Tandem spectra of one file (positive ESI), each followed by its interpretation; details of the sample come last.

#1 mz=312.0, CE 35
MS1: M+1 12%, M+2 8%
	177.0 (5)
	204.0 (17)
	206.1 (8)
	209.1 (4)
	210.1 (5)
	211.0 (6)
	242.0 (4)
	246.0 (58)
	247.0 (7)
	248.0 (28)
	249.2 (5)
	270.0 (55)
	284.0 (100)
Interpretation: Likely metal adduct ion. A better scan would help confirm this. Estimated probability 0.69. RT 3354 s.

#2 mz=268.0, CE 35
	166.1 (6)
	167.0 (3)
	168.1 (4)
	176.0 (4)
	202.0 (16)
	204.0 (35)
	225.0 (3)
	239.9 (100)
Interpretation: Likely inorganic or metal-containing ion. A better scan would help confirm this. Estimated probability 0.78. RT 3355 s.

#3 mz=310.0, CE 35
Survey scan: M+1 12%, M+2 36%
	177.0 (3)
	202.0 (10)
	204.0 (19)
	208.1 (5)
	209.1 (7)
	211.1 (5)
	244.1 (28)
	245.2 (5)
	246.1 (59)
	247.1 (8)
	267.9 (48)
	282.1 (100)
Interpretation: Likely inorganic or metal-containing ion. A better scan would help confirm this. Estimated probability 0.78. RT 3355 s.

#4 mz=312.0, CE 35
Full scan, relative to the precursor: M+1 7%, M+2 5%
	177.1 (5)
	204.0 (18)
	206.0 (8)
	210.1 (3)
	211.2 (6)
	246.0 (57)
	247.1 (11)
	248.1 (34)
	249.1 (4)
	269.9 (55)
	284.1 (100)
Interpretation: Likely inorganic or metal-containing ion. A better scan would help confirm this. Estimated probability 0.78. RT 3356 s.

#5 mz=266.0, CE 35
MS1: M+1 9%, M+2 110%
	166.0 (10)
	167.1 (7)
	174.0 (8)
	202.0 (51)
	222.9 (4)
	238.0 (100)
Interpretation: Likely inorganic or metal-containing ion. A better scan would help confirm this. Estimated probability 0.78. RT 3356 s.

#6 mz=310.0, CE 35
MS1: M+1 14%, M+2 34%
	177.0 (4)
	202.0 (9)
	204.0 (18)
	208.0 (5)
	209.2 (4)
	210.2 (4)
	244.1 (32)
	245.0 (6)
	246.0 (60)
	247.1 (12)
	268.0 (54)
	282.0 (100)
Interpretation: Likely inorganic or metal-containing ion. A better scan would help confirm this. Estimated probability 0.78. RT 3357 s.

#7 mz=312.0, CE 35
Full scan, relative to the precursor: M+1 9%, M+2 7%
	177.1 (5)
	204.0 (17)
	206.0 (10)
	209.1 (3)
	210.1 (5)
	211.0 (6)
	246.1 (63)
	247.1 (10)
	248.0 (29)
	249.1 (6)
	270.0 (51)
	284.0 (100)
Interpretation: Likely inorganic or metal-containing ion. A better scan would help confirm this. Estimated probability 0.78. RT 3357 s.

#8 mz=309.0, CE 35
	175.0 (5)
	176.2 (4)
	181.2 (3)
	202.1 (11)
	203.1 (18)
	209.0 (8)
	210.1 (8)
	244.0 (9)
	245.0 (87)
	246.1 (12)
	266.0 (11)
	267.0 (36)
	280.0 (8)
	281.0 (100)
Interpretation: Likely inorganic or metal-containing ion. A better scan would help confirm this. Estimated probability 0.78. RT 3358 s.

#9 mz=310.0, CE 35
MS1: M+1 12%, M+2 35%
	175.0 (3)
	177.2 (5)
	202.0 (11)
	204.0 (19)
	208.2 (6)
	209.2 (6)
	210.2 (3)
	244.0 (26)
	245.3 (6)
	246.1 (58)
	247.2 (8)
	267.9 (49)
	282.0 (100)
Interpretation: Likely inorganic or metal-containing ion. A better scan would help confirm this. Estimated probability 0.78. RT 3358 s.

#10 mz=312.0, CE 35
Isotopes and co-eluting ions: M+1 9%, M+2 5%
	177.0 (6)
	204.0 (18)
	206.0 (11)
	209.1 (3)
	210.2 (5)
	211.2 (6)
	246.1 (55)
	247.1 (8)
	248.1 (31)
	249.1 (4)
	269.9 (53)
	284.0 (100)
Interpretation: Likely inorganic or metal-containing ion. A better scan would help confirm this. Estimated probability 0.78. RT 3359 s.

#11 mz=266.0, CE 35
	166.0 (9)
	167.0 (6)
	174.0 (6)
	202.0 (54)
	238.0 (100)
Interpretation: Likely inorganic or metal-containing ion. Estimated probability 0.80. RT 3359 s.

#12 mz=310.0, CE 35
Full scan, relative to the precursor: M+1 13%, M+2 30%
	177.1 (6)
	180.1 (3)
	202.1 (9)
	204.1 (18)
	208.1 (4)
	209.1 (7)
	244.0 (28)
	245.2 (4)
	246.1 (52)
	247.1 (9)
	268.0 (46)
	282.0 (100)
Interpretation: Likely inorganic or metal-containing ion. A better scan would help confirm this. Estimated probability 0.78. RT 3360 s.

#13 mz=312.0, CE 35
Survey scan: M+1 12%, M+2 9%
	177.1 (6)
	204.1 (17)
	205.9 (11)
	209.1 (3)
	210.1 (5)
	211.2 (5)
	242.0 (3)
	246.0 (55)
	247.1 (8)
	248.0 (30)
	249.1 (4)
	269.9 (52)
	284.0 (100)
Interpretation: Likely inorganic or metal-containing ion. A better scan would help confirm this. Estimated probability 0.78. RT 3360 s.

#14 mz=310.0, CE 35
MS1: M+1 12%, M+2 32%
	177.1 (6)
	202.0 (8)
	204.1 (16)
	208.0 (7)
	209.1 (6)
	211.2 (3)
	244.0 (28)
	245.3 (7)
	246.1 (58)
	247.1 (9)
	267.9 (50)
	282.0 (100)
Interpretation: Likely inorganic or metal-containing ion. A better scan would help confirm this. Estimated probability 0.78. RT 3362 s.

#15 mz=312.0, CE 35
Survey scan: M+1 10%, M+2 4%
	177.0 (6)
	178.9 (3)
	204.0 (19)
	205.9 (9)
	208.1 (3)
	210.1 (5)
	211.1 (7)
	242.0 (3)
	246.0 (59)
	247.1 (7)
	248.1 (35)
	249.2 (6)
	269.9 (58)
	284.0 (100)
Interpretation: Likely inorganic or metal-containing ion. A better scan would help confirm this. Estimated probability 0.78. RT 3362 s.

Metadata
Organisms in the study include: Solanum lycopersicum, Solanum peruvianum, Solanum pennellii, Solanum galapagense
MS platform: LTQ-FT (Thermo Fisher Scientific)
Sample: tissue: fruit; cultivar: LA3858; organism: Solanum peruvianum
Dataset: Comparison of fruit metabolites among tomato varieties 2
